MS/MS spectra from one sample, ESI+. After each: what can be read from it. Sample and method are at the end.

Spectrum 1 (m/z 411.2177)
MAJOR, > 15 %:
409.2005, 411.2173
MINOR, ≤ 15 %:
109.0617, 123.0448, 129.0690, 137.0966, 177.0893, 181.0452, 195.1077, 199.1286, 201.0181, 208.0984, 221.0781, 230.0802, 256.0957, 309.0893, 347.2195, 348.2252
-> Small ions: 137.0966 C9H13O+, 123.0448 C7H7O2+. RT 2.9 min.

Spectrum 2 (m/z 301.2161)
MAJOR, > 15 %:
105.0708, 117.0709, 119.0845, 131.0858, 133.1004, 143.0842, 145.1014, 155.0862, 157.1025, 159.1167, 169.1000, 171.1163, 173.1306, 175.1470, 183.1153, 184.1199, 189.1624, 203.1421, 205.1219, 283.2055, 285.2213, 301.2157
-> Ion formula C20H29O2+; adduct and structure open. Confidence 1.00. RT 5.8 min.
Assigned peaks: 301.2157: C20H29O2+ precursor | 283.2055: C20H27O+ loss of H2O | 205.1219: C13H17O2+ loss of C7H12 | 203.1421: C14H19O+ loss of C6H10O | 189.1624: C14H21+ | 175.1470: C13H19+ | 171.1163: C13H15+ | 169.1000: C13H13+ | 159.1167: C12H15+ | 155.0862: C12H11+ | 145.1014: C11H13+ | 133.1004: C10H13+ | 131.0858: C10H11+ | 119.0845: C9H11+ | 105.0708: C8H9+

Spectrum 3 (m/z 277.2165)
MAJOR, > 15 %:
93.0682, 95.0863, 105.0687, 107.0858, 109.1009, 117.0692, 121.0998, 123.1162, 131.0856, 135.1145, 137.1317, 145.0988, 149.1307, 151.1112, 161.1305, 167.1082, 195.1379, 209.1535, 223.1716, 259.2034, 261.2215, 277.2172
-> Ion formula C18H29O2+; adduct and structure open. RT 5.7 min.

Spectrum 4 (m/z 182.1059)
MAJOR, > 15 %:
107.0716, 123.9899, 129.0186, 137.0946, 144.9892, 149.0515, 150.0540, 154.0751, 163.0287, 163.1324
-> Precursor loses C2H4 to 154.0751. RT 2.8 min.

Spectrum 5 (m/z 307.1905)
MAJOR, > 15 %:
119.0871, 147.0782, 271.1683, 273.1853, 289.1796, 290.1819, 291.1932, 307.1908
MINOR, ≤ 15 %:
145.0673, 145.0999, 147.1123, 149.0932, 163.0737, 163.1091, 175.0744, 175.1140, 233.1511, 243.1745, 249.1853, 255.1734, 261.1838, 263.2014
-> Ion formula C18H27O4+; adduct and structure open. A better scan would help confirm this. RT 3.1 min.

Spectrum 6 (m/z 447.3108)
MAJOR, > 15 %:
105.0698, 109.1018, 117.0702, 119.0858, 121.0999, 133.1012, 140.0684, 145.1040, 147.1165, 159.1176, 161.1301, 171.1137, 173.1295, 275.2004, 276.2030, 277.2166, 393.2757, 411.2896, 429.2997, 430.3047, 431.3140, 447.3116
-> Best ion formula, uncertain: C27H43O5+. Confidence 0.87. RT 5.0 min.
Assigned peaks: 447.3116: C27H43O5+ precursor | 429.2997: C27H41O4+ loss of H2O | 411.2896: C27H39O3+ loss of 2 H2O | 277.2166: C18H29O2+ | 275.2004: C18H27O2+ | 159.1176: C12H15+ | 147.1165: C11H15+ | 133.1012: C10H13+ | 119.0858: C9H11+ | 117.0702: C9H9+ | 109.1018: C8H13+ | 105.0698: C8H9+

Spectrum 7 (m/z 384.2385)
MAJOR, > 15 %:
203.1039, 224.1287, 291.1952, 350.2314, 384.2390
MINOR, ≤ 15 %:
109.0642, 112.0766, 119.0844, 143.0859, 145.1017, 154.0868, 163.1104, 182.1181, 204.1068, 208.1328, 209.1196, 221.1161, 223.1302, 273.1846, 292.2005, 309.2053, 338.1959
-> Precursor loses C2H6O to 338.1959, C2H5NO2 to 309.2053. Small ions: 154.0868 C8H12NO2+, 145.1017 C11H13+, 143.0859 C11H11+, 112.0766 C6H10NO+. RT 3.3 min.

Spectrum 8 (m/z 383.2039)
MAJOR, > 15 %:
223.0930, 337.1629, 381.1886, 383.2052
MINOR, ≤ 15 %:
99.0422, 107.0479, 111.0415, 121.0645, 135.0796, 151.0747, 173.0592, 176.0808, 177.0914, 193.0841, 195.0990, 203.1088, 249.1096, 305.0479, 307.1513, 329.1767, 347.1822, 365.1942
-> Precursor loses H2O to 365.1942, 2 H2O to 347.1822, C2H6O to 337.1629. Ranked ion formulas (unconfirmed): C18H32NaO7+ (81% of fragment height). RT 2.9 min.

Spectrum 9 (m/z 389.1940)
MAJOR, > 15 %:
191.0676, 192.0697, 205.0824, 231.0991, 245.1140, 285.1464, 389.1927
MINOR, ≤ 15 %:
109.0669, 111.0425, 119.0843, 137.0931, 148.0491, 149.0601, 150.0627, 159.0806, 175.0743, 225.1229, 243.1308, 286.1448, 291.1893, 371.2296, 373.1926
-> Best ion formula, uncertain: C20H30NaO6+. Confidence 0.57. RT 3.5 min.
Assigned peaks: 389.1927: C20H30NaO6+ precursor | 285.1464: C16H22NaO3+ | 245.1140: C13H18NaO3+ | 231.0991: C12H16NaO3+ | 205.0824: C10H14NaO3+ | 191.0676: C9H12NaO3+ | 175.0743: C11H11O2+ | 159.0806: C11H11O+ | 149.0601: C9H9O2+ | 137.0931: C7H14NaO+ | 111.0425: C4H8NaO2+

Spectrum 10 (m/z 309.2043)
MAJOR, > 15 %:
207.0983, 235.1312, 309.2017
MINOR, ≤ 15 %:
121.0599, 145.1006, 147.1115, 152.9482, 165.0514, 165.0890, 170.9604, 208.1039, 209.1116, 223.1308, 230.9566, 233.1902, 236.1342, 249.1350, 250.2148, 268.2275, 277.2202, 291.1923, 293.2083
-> Likely formula C16H30O4 ([M+Na]+, ion C16H30NaO4+). Confidence 0.87. RT 4.8 min.
Assigned peaks: 309.2017: C16H30NaO4+ precursor | 291.1923: C16H28NaO3+ loss of H2O | 235.1312: C12H20NaO3+ loss of C4H10O | 207.0983: C10H16NaO3+ | 165.0890: C8H14NaO2+ | 165.0514: C7H10NaO3+

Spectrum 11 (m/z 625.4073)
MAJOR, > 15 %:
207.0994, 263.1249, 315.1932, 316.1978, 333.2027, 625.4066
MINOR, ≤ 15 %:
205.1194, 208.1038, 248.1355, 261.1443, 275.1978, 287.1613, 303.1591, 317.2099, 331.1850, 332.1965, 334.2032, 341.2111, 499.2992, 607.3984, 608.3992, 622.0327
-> Ranked ion formulas (unconfirmed): C33H57N2O9+ (89% of fragment height). If right, neutral C33H56N2O9, [M+H]+. Assuming C33H57N2O9+: peaks explained: 607.3984 C33H55N2O8+, 499.2992 C25H43N2O8+, 341.2111 C22H29O3+, 333.2027 C15H29N2O6+, 331.1850 C15H27N2O6+, 317.2099 C20H29O3+, 303.1591 C18H23O4+, 287.1613 C13H23N2O5+, 275.1978 C13H27N2O4+, 263.1249 C10H19N2O6+, 261.1443 C11H21N2O5+, 205.1194 C8H17N2O4+. RT 5.0 min.

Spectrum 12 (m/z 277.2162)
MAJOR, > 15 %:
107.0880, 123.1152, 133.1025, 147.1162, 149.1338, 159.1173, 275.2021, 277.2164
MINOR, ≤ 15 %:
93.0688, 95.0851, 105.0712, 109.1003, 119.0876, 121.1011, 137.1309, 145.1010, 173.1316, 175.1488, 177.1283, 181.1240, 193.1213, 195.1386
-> Ion formula C18H29O2+; adduct and structure open. RT 5.6 min.

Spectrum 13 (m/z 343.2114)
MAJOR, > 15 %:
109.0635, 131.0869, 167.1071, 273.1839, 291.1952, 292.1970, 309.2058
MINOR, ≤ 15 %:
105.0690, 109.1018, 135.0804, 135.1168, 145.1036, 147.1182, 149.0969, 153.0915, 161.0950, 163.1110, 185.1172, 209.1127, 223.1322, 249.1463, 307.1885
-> Ion formula C18H31O6+; adduct and structure open. Another ion of the same compound would help confirm this. RT 3.3 min.

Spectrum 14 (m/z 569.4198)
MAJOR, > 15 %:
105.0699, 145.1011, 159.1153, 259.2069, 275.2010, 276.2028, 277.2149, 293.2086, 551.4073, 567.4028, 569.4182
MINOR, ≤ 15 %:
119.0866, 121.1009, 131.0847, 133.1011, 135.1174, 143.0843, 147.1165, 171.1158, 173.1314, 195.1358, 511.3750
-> Likely formula C36H56O5 ([M+H]+, ion C36H57O5+). Confidence 0.75. RT 5.0 min.
Assigned peaks: 569.4182: C36H57O5+ precursor | 551.4073: C36H55O4+ loss of H2O | 511.3750: C33H51O4+ loss of C3H6O | 277.2149: C18H29O2+ | 275.2010: C18H27O2+ | 259.2069: C18H27O+ | 173.1314: C13H17+ | 171.1158: C13H15+ | 147.1165: C11H15+ | 145.1011: C11H13+ | 135.1174: C10H15+ | 133.1011: C10H13+ | 131.0847: C10H11+ | 121.1009: C9H13+ | 119.0866: C9H11+ | 105.0699: C8H9+

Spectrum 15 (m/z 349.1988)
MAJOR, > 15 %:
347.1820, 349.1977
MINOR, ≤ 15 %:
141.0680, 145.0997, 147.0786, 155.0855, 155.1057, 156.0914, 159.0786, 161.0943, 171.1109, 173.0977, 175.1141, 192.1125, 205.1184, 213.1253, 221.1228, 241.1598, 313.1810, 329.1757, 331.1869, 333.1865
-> Precursor loses H2O to 331.1869. Small ions: 155.0855 C12H11+. RT 3.1 min.

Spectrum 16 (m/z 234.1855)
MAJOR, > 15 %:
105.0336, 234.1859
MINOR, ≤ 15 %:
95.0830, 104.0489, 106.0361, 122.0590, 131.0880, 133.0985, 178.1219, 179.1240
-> Tentatively N,N-dibutylbenzamide, CCCCN(CCCC)C(=O)c1ccccc1 (C15H23NO, [M+H]+). Likely class: Benzene and substituted derivatives. Confidence 0.51. RT 4.5 min.
Assigned peaks: 234.1859: C15H24NO+ precursor | 178.1219: C11H16NO+ loss of C4H8 | 122.0590: C7H8NO+ | 105.0336: C7H5O+ | 104.0489: C7H6N+
Possible structures for C15H23NO [M+H]+ (probability): N,N-dibutylbenzamide, CCCCN(CCCC)C(=O)c1ccccc1 0.51 | other 0.49

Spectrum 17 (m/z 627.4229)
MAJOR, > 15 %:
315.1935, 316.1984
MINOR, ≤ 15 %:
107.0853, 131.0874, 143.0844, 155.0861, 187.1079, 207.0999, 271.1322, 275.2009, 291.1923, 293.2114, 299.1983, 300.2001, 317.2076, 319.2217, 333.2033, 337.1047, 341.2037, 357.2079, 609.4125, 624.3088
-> Not annotated. RT 5.3 min.

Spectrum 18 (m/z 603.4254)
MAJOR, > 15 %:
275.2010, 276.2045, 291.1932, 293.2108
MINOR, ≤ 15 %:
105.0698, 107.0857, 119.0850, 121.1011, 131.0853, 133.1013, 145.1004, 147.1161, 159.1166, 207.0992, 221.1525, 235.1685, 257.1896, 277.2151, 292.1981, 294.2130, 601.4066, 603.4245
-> Best ion formula, uncertain: C36H59O7+. Another ion of the same compound would help confirm this. Confidence 0.82. RT 5.0 min.
Assigned peaks: 603.4245: C36H59O7+ precursor | 293.2108: C18H29O3+ | 277.2151: C18H29O2+ | 275.2010: C18H27O2+ | 257.1896: C18H25O+ | 235.1685: C15H23O2+ | 221.1525: C14H21O2+ | 159.1166: C12H15+ | 147.1161: C11H15+ | 145.1004: C11H13+ | 133.1013: C10H13+ | 131.0853: C10H11+ | 121.1011: C9H13+ | 119.0850: C9H11+ | 107.0857: C8H11+ | 105.0698: C8H9+

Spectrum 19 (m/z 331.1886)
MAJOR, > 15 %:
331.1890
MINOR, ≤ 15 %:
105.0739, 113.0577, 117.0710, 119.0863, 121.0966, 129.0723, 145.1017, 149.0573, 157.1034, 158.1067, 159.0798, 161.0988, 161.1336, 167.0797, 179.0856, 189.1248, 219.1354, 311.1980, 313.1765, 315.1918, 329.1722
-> Best ion formula, uncertain: C18H28NaO4+. RT 3.8 min.

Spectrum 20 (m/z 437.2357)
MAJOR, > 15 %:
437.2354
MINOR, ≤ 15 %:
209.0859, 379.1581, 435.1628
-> Ion formula C18H38NaO10+; adduct and structure open. Another ion of the same compound would help confirm this. RT 2.7 min.

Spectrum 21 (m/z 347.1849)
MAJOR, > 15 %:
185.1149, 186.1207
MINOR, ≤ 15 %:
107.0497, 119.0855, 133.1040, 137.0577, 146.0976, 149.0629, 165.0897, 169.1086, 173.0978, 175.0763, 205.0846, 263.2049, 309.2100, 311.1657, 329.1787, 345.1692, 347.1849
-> Best ion formula, uncertain: C20H27O5+. Much of the strong signal is not assigned to this ion. RT 2.9 min.

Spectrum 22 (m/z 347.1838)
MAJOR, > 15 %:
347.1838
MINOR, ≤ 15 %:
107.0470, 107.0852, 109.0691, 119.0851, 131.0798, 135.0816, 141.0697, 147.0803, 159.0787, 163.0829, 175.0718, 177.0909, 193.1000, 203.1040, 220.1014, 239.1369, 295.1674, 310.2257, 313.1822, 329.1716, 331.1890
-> Best ion formula, uncertain: C18H28NaO5+. Another ion of the same compound would help confirm this. Confidence 0.72. RT 3.1 min.
Assigned peaks: 347.1838: C18H28NaO5+ precursor | 329.1716: C18H26NaO4+ loss of H2O | 203.1040: C11H16NaO2+ | 193.1000: C15H13+ | 177.0909: C11H13O2+ | 175.0718: C9H12NaO2+ | 159.0787: C9H12NaO+ | 147.0803: C10H11O+ | 141.0697: C11H9+ | 119.0851: C9H11+ | 107.0852: C8H11+ | 107.0470: C5H8NaO+

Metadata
Organism: Cyanobacteria
MS platform: maXis
Study: Cyanobacteria Plate 32 33 34
Accession: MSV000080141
